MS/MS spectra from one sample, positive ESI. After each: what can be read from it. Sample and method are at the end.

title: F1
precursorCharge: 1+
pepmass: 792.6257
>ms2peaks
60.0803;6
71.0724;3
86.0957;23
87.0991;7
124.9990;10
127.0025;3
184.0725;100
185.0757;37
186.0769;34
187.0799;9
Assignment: By mass alone: 86.0957 C5H12N+, 60.0803 C3H10N+. RT = 17.1 min

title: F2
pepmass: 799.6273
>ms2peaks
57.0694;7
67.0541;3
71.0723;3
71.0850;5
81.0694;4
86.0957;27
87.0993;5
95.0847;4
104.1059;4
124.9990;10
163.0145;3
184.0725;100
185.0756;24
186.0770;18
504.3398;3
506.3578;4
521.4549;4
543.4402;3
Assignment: By mass alone: 86.0957 C5H12N+, 57.0694 C4H9+. RT = 17.1 min

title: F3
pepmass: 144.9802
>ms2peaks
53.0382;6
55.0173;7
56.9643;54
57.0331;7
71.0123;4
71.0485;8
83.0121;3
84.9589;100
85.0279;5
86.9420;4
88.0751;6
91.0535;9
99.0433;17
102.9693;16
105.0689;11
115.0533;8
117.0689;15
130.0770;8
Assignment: Reads as inorganic or metal-containing ion. This scan alone may not settle the call. (p = 0.78). RT = 17.0 min

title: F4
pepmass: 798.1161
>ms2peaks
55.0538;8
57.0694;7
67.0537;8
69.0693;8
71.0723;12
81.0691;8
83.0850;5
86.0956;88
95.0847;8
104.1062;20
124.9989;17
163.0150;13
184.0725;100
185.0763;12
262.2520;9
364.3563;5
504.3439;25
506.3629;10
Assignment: By mass alone: 104.1062 C5H14NO+, 95.0847 C7H11+, 86.0956 C5H12N+, 83.0850 C6H11+, 81.0691 C6H9+, 69.0693 C5H9+, 67.0537 C5H7+, 57.0694 C4H9+, 55.0538 C4H7+. Commonly read as 104.1062 (choline), though other structures fit. RT = 17.2 min

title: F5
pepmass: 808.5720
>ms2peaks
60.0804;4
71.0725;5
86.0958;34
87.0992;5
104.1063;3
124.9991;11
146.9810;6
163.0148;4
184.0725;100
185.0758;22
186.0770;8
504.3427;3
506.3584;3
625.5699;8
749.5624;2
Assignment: Tentative composition C46H81NO8P+. The selected precursor is its M+2 isotope peak. (p = 0.52). RT = 17.3 min

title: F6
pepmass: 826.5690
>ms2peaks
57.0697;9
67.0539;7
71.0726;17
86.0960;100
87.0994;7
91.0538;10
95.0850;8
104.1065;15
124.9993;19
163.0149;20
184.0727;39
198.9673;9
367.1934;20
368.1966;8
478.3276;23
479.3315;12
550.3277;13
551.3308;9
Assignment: Probably PC 36:1, C44H86NO8P, as [M+K]+. Another ion of the same compound would help confirm this. (p = 0.82). RT = 17.3 min.
Assigned peaks: m/z 57.0697 C4H9+; m/z 67.0539 C5H7+; m/z 86.0960 C5H12N+; m/z 91.0538 C7H7+; m/z 95.0850 C7H11+; m/z 104.1065 C5H14NO+

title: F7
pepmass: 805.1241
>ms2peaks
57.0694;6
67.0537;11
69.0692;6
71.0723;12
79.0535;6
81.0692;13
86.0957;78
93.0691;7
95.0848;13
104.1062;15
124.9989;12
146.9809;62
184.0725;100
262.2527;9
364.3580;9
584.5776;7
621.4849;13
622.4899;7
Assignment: By mass alone: 104.1062 C5H14NO+, 95.0848 C7H11+, 93.0691 C7H9+, 86.0957 C5H12N+, 81.0692 C6H9+, 79.0535 C6H7+, 69.0692 C5H9+, 67.0537 C5H7+, 57.0694 C4H9+. Commonly read as 104.1062 (choline), though other structures fit. RT = 17.3 min

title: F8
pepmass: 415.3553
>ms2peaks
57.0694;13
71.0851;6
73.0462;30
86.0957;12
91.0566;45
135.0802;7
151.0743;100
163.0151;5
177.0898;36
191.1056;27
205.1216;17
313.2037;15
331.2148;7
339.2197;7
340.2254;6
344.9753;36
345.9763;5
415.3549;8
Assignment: By mass alone: 151.0743 C9H11O2+, 86.0957 C5H12N+, 71.0851 C5H11+, 57.0694 C4H9+. RT = 17.0 min

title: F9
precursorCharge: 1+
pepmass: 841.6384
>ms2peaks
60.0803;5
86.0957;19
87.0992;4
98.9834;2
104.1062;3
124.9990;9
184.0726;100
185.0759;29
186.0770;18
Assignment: Tentative composition C47H90N2O8P+. Another ion of the same compound would help confirm this. (p = 0.54). RT = 17.1 min.
Assigned peaks: m/z 60.0803 C3H10N+; m/z 86.0957 C5H12N+; m/z 124.9990 C2H6O4P+; m/z 184.0726 C5H15NO4P+

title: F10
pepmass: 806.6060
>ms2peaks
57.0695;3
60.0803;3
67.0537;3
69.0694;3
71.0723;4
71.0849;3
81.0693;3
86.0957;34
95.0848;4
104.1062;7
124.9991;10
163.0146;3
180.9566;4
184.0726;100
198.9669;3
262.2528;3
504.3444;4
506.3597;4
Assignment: By mass alone: 104.1062 C5H14NO+, 86.0957 C5H12N+. RT = 17.2 min

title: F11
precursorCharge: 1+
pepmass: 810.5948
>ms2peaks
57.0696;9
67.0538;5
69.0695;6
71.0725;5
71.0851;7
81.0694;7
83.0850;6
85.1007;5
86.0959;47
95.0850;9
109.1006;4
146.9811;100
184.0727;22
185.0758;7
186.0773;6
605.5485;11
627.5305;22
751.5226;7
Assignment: Tentative composition C46H85NO8P+. This scan alone may not settle the call. (p = 0.72). RT = 17.3 min.
Assigned peaks: m/z 57.0696 C4H9+; m/z 67.0538 C5H7+; m/z 69.0695 C5H9+; m/z 71.0851 C5H11+; m/z 81.0694 C6H9+; m/z 83.0850 C6H11+; m/z 85.1007 C6H13+; m/z 86.0959 C5H12N+; m/z 95.0850 C7H11+; m/z 109.1006 C8H13+; m/z 184.0727 C5H15NO4P+; m/z 605.5485 C42H71NO+•; m/z 627.5305 C41H71O4+; m/z 751.5226 C43H76O8P+ (C3H9N lost)

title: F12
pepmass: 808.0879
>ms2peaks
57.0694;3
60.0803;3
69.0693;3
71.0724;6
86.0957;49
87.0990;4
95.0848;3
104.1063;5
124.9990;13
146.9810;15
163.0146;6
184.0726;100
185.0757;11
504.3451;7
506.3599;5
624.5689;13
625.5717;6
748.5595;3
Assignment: By mass alone: 104.1063 C5H14NO+, 86.0957 C5H12N+. RT = 17.1 min

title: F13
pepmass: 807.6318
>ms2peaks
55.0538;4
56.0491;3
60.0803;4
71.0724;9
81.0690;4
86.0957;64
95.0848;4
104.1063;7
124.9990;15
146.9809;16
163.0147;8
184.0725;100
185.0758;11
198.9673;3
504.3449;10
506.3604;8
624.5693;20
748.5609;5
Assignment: Tentative composition C45H89N2NaO6P+. (p = 0.77). RT = 17.1 min.
Assigned peaks: m/z 60.0803 C3H10N+; m/z 86.0957 C5H12N+; m/z 95.0848 C7H11+; m/z 104.1063 C5H14NO+; m/z 146.9809 C2H5NaO4P+

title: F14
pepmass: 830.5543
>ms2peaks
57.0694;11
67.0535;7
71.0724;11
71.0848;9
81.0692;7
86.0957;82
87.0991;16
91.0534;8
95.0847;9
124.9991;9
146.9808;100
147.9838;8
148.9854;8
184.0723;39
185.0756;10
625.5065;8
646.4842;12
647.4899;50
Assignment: Tentatively the lipid PC 38:6 (C46H80NO8P, [M+Na]+). The selected precursor is its M+2 isotope peak. (p = 0.58). RT = 17.3 min

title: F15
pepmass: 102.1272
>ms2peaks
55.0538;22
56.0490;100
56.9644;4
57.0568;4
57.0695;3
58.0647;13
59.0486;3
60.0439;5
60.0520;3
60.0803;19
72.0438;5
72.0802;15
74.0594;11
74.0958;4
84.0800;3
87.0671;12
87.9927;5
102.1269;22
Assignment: Ion C6H16N+, likely [M+H]+ of C6H15N; structure open. RT = 17.1 min

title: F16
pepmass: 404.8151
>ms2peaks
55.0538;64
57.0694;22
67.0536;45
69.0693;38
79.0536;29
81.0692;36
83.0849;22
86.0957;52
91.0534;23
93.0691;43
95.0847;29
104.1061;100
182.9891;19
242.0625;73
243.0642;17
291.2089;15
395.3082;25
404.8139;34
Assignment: By mass alone: 104.1061 C5H14NO+, 95.0847 C7H11+, 93.0691 C7H9+, 91.0534 C7H7+, 86.0957 C5H12N+, 83.0849 C6H11+, 81.0692 C6H9+, 79.0536 C6H7+, 69.0693 C5H9+, 67.0536 C5H7+, 57.0694 C4H9+, 55.0538 C4H7+. Commonly read as 104.1061 (choline), 91.0534 (benzyl or tropylium), though other structures fit. RT = 17.2 min

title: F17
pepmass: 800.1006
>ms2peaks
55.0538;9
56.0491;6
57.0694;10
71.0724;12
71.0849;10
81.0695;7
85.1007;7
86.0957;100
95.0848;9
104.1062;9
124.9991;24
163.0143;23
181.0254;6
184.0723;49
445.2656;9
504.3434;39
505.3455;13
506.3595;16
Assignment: By mass alone: 104.1062 C5H14NO+, 95.0848 C7H11+, 86.0957 C5H12N+, 85.1007 C6H13+, 81.0695 C6H9+, 71.0849 C5H11+, 57.0694 C4H9+, 56.0491 C3H6N+, 55.0538 C4H7+. RT = 17.2 min

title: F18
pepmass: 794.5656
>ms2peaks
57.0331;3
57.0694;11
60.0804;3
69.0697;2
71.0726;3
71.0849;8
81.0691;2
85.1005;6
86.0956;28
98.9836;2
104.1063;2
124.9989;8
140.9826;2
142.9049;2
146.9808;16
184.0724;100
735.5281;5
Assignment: Tentative composition C45H81NO8P+. RT = 17.3 min.
Assigned peaks: m/z 57.0694 C4H9+; m/z 71.0849 C5H11+; m/z 85.1005 C6H13+; m/z 86.0956 C5H12N+; m/z 124.9989 C2H6O4P+; m/z 184.0724 C5H15NO4P+; m/z 735.5281 C43H76O7P+ (C2H5NO lost)

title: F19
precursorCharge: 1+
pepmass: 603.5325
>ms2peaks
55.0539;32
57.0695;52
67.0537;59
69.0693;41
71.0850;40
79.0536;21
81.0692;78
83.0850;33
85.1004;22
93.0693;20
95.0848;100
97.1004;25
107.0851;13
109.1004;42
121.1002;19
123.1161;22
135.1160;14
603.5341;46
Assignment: Ion C39H71O4+, likely [M+H-H2O]+ of C39H72O5; structure open. Class: Glycerolipids. (p = 0.89). RT = 17.2 min.
Assigned peaks: m/z 55.0539 C4H7+; m/z 57.0695 C4H9+; m/z 67.0537 C5H7+; m/z 69.0693 C5H9+; m/z 71.0850 C5H11+; m/z 79.0536 C6H7+; m/z 81.0692 C6H9+; m/z 83.0850 C6H11+; m/z 85.1004 C6H13+; m/z 93.0693 C7H9+; m/z 95.0848 C7H11+; m/z 97.1004 C7H13+; m/z 107.0851 C8H11+; m/z 109.1004 C8H13+; m/z 121.1002 C9H13+; m/z 123.1161 C9H15+; m/z 135.1160 C10H15+; m/z 603.5341 C39H71O4+ precursor

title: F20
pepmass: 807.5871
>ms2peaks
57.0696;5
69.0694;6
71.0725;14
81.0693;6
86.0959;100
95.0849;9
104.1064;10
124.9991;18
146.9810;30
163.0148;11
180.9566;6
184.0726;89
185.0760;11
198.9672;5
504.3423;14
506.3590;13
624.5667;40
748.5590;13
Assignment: By mass alone: 104.1064 C5H14NO+, 95.0849 C7H11+, 86.0959 C5H12N+, 81.0693 C6H9+, 69.0694 C5H9+, 57.0696 C4H9+. RT = 17.2 min

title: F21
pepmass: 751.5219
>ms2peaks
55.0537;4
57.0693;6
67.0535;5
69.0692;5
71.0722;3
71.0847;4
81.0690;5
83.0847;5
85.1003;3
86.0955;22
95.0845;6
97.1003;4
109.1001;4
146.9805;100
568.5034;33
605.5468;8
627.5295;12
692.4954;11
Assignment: By mass alone: 95.0845 C7H11+, 86.0955 C5H12N+, 81.0690 C6H9+, 57.0693 C4H9+. Commonly read as 86.0955 (leucine or isoleucine immonium), though other structures fit. RT = 17.2 min

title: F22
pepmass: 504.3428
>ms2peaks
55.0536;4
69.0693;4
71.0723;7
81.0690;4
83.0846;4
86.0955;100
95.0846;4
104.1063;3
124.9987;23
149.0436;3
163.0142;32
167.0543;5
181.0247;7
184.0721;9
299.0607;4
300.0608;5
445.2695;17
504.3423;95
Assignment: Tentative composition C26H51NO6P+. Class: Glycerophospholipids. (p = 0.84). RT = 17.2 min.
Assigned peaks: m/z 69.0693 C5H9+; m/z 86.0955 C5H12N+; m/z 95.0846 C7H11+; m/z 124.9987 C2H6O4P+; m/z 163.0142 C5H8O4P+; m/z 181.0247 C5H10O5P+; m/z 184.0721 C5H15NO4P+; m/z 445.2695 C23H42O6P+ (C3H9N lost); m/z 504.3423 C26H51NO6P+ precursor

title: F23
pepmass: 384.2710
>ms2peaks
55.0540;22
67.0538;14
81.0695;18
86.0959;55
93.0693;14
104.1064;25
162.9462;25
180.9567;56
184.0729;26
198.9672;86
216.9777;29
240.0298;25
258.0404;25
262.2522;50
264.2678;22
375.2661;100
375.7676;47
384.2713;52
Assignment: By mass alone: 104.1064 C5H14NO+, 93.0693 C7H9+, 86.0959 C5H12N+, 81.0695 C6H9+, 67.0538 C5H7+, 55.0540 C4H7+. Commonly read as 104.1064 (choline), though other structures fit. RT = 17.1 min

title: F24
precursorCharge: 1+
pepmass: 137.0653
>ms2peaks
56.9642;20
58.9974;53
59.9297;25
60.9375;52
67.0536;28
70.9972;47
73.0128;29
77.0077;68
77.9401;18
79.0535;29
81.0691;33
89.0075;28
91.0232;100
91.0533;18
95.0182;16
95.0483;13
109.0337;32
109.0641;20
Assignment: Neutral losses: C2H4 to 109.0337, C3H6 to 95.0182, C2H6O to 91.0232. RT = 17.3 min

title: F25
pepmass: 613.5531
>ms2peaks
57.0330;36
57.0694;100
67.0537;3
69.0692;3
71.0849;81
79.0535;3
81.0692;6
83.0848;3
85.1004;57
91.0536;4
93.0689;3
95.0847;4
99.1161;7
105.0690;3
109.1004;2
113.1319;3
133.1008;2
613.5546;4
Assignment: Tentative formulas, best first: C41H73O3+ (score 0.89, explains 97%). The first would be C41H72O3 as [M+H]+. Under C41H73O3+: assigned ions: 99.1161 C7H15+, 95.0847 C7H11+, 91.0536 C7H7+, 85.1004 C6H13+, 81.0692 C6H9+, 71.0849 C5H11+, 57.0694 C4H9+, 57.0330 C3H5O+. RT = 17.1 min

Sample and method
Sample origin: Homo sapiens
Acquired on: Orbitrap Fusion Lumos
Preparation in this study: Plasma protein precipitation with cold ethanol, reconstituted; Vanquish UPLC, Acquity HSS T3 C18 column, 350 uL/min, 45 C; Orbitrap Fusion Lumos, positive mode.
Sample metadata: group: suite 3 material B; method: C18 HSS T3, positive mode; extract: cold ethanol protein precipitation; material: plasma (NIST RM 8231 suite)
Title: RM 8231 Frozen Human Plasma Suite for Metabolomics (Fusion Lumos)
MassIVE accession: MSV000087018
